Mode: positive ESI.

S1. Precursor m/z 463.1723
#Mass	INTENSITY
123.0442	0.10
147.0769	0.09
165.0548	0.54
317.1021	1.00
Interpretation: By mass alone: 147.0769 C5H11N2O3+. Tentative formulas, best first: C23H23N6O5+ (score 0.12, explains 77%). Retention time: 1.9 min.

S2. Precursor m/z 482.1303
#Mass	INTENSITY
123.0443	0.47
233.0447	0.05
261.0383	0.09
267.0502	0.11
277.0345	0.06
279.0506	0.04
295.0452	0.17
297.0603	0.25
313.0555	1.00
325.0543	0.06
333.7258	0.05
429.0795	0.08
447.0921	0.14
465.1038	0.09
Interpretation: C21H24NO12+; most likely C21H20O12 as [M+NH4]+. No structure assigned. Retention time: 2.0 min.

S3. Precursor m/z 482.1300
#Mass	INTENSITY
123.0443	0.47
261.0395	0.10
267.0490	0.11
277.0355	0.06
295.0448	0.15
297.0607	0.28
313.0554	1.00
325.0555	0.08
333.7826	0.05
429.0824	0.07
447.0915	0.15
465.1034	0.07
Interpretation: C21H24NO12+; most likely C21H20O12 as [M+NH4]+. No structure assigned. Retention time: 2.8 min.

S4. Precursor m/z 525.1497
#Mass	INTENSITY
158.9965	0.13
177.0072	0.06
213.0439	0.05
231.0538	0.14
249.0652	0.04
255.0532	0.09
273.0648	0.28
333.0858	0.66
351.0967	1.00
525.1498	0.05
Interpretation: Tentative composition C26H25N2O10+. This scan alone may not settle the call. Confidence 0.65. Retention time: 3.4 min.
Peak formulas, by exact mass: 231.0538 = C12H9NO4+•; 273.0648 = C14H11NO5+•; 333.0858 = C16H15NO7+•; 351.0967 = C16H17NO8+•; 525.1498 = C26H25N2O10+ (precursor)

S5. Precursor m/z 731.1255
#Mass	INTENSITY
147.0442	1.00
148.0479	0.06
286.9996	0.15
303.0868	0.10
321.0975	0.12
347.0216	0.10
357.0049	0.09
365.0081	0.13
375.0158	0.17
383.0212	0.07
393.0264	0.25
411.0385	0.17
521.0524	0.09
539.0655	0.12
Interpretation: Not annotated. Retention time: 3.7 min.

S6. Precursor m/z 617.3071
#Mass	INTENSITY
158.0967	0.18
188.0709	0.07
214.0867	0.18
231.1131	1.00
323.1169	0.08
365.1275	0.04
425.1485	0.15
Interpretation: By mass alone: 158.0967 C11H12N+. Tentative formulas, best first: C32H45N2O10+ (score 0.24, explains 96%). Retention time: 3.9 min.

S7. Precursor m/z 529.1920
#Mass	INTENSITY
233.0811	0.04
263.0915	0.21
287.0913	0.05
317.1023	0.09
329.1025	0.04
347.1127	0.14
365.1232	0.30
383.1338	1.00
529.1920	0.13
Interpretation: C24H33O13+; most likely C24H32O13 as [M+H]+. No structure assigned. Retention time: 4.1 min.

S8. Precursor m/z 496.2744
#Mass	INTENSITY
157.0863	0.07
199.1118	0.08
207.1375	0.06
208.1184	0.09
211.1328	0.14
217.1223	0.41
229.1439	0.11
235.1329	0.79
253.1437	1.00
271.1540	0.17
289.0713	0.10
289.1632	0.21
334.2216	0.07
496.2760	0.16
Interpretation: C22H42NO11+; most likely C22H38O11 as [M+NH4]+. No structure assigned. Retention time: 4.3 min.

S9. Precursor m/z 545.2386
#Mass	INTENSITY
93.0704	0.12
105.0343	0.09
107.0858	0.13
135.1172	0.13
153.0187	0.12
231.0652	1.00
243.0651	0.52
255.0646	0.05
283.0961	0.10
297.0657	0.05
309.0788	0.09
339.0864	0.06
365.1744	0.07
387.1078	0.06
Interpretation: The ion is C29H37O10+. Retention time: 4.6 min.

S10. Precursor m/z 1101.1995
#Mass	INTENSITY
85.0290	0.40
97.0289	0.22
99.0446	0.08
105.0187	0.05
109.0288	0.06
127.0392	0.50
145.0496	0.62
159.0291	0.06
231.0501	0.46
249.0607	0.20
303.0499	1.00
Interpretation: The ion is C48H45O30+. Confidence 0.99. Retention time: 4.7 min.
Peak formulas, by exact mass: 85.0290 = C4H5O2+; 97.0289 = C5H5O2+; 99.0446 = C5H7O2+; 105.0187 = C3H5O4+; 109.0288 = C6H5O2+; 127.0392 = C6H7O3+; 145.0496 = C6H9O4+; 159.0291 = C6H7O5+; 231.0501 = C9H11O7+; 249.0607 = C9H13O8+
Chance of each structure for C24H22O15 [2M+H]+: Quercetin 3-O-malonylglucoside, O=C(O)CC(=O)OCC1OC(Oc2c(-c3ccc(O)c(O)c3)oc3cc(O)cc(O)c3c2=O)C(O)C(O)C1O: 0.30; O=C(O)CC(=O)OC1C(O)C(CO)OC(Oc2c(-c3ccc(O)c(O)c3)oc3cc(O)cc(O)c3c2=O)C1O: 0.12; none of these: 0.58

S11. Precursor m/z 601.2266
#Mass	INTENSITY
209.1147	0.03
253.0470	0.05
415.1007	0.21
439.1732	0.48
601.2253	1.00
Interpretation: Tentative composition C29H38NaO12+. Another ion of the same compound would help confirm this. Confidence 0.83. Retention time: 4.9 min.
Peak formulas, by exact mass: 415.1007 = C19H20NaO9+; 439.1732 = C23H28NaO7+; 601.2253 = C29H38NaO12+ (precursor)

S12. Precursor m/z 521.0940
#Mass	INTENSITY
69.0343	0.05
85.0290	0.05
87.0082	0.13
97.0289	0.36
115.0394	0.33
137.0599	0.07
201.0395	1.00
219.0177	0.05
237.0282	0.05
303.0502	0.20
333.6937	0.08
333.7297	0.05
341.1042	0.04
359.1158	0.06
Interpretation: Tentative composition C23H21O14+. Confidence 0.79. Retention time: 5.1 min.
Peak formulas, by exact mass: 69.0343 = C4H5O+; 85.0290 = C4H5O2+; 87.0082 = C3H3O3+; 97.0289 = C5H5O2+; 115.0394 = C5H7O3+; 137.0599 = C8H9O2+; 201.0395 = C8H9O6+; 303.0502 = C15H11O7+; 341.1042 = C19H17O6+
Chance of each structure for C23H20O14 [M+H]+: CC(=O)OC1C(Oc2c(-c3ccc(O)c(O)c3)oc3cc(O)cc(O)c3c2=O)OC(C(=O)O)C(O)C1O: 0.16; O=C(O)CC(=O)OC1C(Oc2c(-c3ccc(O)c(O)c3)oc3cc(O)cc(O)c3c2=O)OCC(O)C1O: 0.14; none of these: 0.70

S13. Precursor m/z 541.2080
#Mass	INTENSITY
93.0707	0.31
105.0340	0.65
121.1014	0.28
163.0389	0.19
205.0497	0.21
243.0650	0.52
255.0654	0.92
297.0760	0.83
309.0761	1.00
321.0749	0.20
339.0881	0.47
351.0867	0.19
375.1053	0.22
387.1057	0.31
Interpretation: Tentative composition C29H33O10+. Another ion of the same compound would help confirm this. Confidence 0.77. Retention time: 5.3 min.
Peak formulas, by exact mass: 93.0707 = C7H9+; 105.0340 = C7H5O+; 121.1014 = C9H13+; 163.0389 = C9H7O3+; 205.0497 = C11H9O4+; 255.0654 = C15H11O4+; 297.0760 = C17H13O5+; 309.0761 = C18H13O5+; 339.0881 = C19H15O6+; 351.0867 = C20H15O6+

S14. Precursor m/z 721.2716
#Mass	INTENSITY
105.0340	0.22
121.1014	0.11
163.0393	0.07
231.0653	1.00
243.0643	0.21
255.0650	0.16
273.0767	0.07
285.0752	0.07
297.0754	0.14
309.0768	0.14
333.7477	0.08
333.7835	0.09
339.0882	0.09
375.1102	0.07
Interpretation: Tentative composition C35H45O16+. Confidence 0.79. Retention time: 5.3 min.
Peak formulas, by exact mass: 105.0340 = C7H5O+; 121.1014 = C9H13+; 163.0393 = C9H7O3+; 231.0653 = C13H11O4+; 273.0767 = C15H13O5+; 309.0768 = C18H13O5+; 339.0882 = C19H15O6+; 375.1102 = C19H19O8+

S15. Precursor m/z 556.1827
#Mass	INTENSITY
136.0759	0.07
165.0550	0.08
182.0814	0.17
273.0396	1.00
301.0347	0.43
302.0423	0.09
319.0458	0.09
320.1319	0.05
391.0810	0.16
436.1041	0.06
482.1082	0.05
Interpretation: Not annotated. Retention time: 5.4 min.

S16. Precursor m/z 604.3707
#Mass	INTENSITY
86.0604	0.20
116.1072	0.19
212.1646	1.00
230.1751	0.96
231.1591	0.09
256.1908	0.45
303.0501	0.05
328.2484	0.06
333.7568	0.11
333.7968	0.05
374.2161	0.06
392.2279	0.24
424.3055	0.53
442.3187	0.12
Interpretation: Neutral losses: C6H10O5 to 442.3187. By mass alone: 86.0604 C4H8NO+. Retention time: 5.6 min.

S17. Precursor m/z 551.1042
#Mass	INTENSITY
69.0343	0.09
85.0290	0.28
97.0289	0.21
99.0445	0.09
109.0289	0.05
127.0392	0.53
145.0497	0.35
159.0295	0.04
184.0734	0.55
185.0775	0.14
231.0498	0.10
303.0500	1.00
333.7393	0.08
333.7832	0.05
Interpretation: By mass alone: 99.0445 C5H7O2+, 97.0289 C5H5O2+, 85.0290 C4H5O2+, 69.0343 C4H5O+. Tentative formulas, best first: C16H29N2O15P2+ (score 0.20, explains 89%). Retention time: 5.9 min.

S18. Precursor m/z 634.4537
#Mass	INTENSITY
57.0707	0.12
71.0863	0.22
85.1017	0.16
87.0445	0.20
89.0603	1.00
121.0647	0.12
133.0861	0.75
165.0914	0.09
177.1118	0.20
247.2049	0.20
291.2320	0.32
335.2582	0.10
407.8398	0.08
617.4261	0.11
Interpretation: Tentatively Nonoxynol-9, CCCCCCCCCc1ccc(OCCOCCOCCOCCOCCOCCOCCOCCOCCO)cc1 (C33H60O10, [M+NH4]+). Confidence 0.52. Retention time: 6.8 min.
Peak formulas, by exact mass: 57.0707 = C4H9+; 71.0863 = C5H11+; 85.1017 = C6H13+; 87.0445 = C4H7O2+; 89.0603 = C4H9O2+; 121.0647 = C8H9O+; 133.0861 = C6H13O3+; 165.0914 = C10H13O2+
Chance of each structure for C33H60O10 [M+NH4]+: Nonoxynol-9, CCCCCCCCCc1ccc(OCCOCCOCCOCCOCCOCCOCCOCCOCCO)cc1: 0.52; CCCCCCC(C)(C)c1ccc(OCCOCCOCCOCCOCCOCCOCCOCCOCCO)cc1: 0.08; CCC(C)CC(C)(CC)c1ccc(OCCOCCOCCOCCOCCOCCOCCOCCOCCO)cc1: 0.06; CCC(C)CCC(CC)c1ccc(OCCOCCOCCOCCOCCOCCOCCOCCOCCO)cc1: 0.06; none of these: 0.28

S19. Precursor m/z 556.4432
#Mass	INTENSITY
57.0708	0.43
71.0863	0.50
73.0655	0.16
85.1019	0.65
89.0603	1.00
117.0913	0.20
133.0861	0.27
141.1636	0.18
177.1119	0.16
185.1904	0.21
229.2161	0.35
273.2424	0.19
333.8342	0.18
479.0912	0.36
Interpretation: [M+NH4]+ of C28H58O9; a weak lead is Octaethylene glycol monododecyl ether, CCCCCCCCCCCCOCCOCCOCCOCCOCCOCCOCCOCCO or something close to it. Confidence 0.69. Retention time: 7.4 min.
Peak formulas, by exact mass: 57.0708 = C4H9+; 71.0863 = C5H11+; 73.0655 = C4H9O+; 85.1019 = C6H13+; 89.0603 = C4H9O2+; 117.0913 = C6H13O2+; 133.0861 = C6H13O3+; 141.1636 = C10H21+; 185.1904 = C12H25O+
Chance of each structure for C28H58O9 [M+NH4]+: Octaethylene glycol monododecyl ether, CCCCCCCCCCCCOCCOCCOCCOCCOCCOCCOCCOCCO: 0.69; none of these: 0.31

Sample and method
Species: Hypericum perforatum
Mass spectrometer: Orbitrap Fusion
Setting: botanical garden, adult live plants
Material: leaf
Title: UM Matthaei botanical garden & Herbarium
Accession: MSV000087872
